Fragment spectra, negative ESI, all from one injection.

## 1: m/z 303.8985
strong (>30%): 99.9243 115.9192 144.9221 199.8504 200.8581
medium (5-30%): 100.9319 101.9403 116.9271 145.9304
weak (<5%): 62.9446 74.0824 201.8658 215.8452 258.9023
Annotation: Reads as inorganic or metal-containing ion. (p = 0.80). Eluted at 466 s. Collision energy 21.5.

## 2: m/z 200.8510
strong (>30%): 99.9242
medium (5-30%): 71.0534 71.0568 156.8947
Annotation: Reads as inorganic or metal-containing ion. This scan alone may not settle the call. (p = 0.78) The spectrum may be mixed. Eluted at 463 s. Collision energy 21.5.

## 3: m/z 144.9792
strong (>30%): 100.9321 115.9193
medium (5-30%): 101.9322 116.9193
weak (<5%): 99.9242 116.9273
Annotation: Reads as inorganic or metal-containing ion. (p = 0.80) The spectrum may be mixed. Eluted at 465 s. Collision energy 21.5.

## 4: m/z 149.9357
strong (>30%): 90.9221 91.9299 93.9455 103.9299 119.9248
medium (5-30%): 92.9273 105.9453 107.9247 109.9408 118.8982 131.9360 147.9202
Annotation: Reads as inorganic or metal-containing ion. (p = 0.80). Eluted at 468 s. Collision energy 21.5.

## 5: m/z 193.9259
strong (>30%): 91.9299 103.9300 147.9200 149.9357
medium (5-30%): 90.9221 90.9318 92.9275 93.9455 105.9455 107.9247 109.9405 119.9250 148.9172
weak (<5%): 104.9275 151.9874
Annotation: Reads as inorganic or metal-containing ion. (p = 0.80). Eluted at 459 s. Collision energy 21.5.

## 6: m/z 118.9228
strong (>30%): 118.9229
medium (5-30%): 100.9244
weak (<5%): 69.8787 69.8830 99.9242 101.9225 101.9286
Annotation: Reads as inorganic or metal-containing ion. (p = 0.80). Eluted at 458 s. Collision energy 21.5.

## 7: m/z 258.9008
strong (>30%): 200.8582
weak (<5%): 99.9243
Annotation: Reads as inorganic or metal-containing ion. This scan alone may not settle the call. (p = 0.78). Eluted at 465 s. Collision energy 21.5.

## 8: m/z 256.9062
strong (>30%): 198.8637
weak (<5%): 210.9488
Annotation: Reads as inorganic or metal-containing ion. This scan alone may not settle the call. (p = 0.78). Eluted at 458 s. Collision energy 21.5.

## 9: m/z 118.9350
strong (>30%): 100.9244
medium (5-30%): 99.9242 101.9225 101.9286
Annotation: Reads as inorganic or metal-containing ion. This scan alone may not settle the call. (p = 0.78) The spectrum may be mixed. Eluted at 460 s. Collision energy 21.5.

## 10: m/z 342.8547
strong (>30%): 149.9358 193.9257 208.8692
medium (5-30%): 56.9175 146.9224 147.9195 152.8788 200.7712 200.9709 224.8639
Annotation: Reads as inorganic or metal-containing ion. (p = 0.80). Eluted at 457 s. Collision energy 21.5.

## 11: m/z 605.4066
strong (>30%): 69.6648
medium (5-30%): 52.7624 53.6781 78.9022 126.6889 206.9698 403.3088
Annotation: Tentative composition C35H57O8-. This scan alone may not settle the call. Much of the strong signal is not assigned to this ion. Eluted at 464 s. Collision energy 21.5.

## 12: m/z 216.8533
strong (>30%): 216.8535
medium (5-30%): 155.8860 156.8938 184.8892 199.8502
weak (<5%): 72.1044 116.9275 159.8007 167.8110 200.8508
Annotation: Reads as inorganic or metal-containing ion. (p = 0.80). Eluted at 470 s. Collision energy 21.5.

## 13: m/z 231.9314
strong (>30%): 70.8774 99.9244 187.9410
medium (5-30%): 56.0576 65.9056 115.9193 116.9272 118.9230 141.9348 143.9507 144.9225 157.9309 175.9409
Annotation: Reads as inorganic or metal-containing ion. (p = 0.80). Eluted at 461 s. Collision energy 21.5.

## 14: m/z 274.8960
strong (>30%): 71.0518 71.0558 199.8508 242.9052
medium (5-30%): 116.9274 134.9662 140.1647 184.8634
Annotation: Reads as inorganic or metal-containing ion. (p = 0.80). Eluted at 468 s. Collision energy 21.5.

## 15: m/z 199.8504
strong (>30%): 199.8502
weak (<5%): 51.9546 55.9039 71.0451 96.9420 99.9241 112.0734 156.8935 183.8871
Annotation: Reads as inorganic or metal-containing ion. (p = 0.65). Eluted at 462 s. Collision energy 21.5.

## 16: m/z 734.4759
strong (>30%): 277.2173 [C18H29O2-] 734.4771 [C41H69NO8P- precursor]
medium (5-30%): 71.0495 [C4H7O-] 71.0545 71.0578 152.9950 [C3H6O5P-] 644.9914
weak (<5%): 230.7763 354.0511 378.3175 [C27H40N-] 405.9508 428.7156 474.2538 521.0198
Annotation: Probably PE 36:6, C41H70NO8P, as [M-H]-. (p = 0.82). Eluted at 467 s. Collision energy 21.5.

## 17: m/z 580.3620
strong (>30%): 152.9947 493.3299 [C25H50O7P- (C3H5NO2 lost)] 580.3622 [C28H55NO9P- precursor]
weak (<5%): 78.9574
Annotation: Probably PS O-22:0, C28H56NO9P, as [M-H]-. (p = 0.83). Eluted at 462 s. Collision energy 21.5.

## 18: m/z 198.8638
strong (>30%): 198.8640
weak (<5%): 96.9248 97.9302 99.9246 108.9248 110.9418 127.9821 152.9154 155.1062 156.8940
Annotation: Reads as inorganic or metal-containing ion. (p = 0.80). Eluted at 464 s. Collision energy 21.5.

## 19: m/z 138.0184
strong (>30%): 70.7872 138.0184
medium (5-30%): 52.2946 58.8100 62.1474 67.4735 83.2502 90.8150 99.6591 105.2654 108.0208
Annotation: Reads as inorganic or metal-containing ion. This scan alone may not settle the call. (p = 0.78). Eluted at 465 s. Collision energy 21.5.

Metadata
Species: Solanum lycopersicum
MS platform: Thermo Q Exactive Plus Orbitrap
Sample metadata: strain: Moneymaker; material: roots; method: C30 reversed phase, negative mode; extract: isopropanol/chloroform/methanol lipid extraction; treatment: control (no waterlogging); chromatography: Reversed phase; Thermo Accucore C30 (150 x 2.1mm,2.6um)
Dataset: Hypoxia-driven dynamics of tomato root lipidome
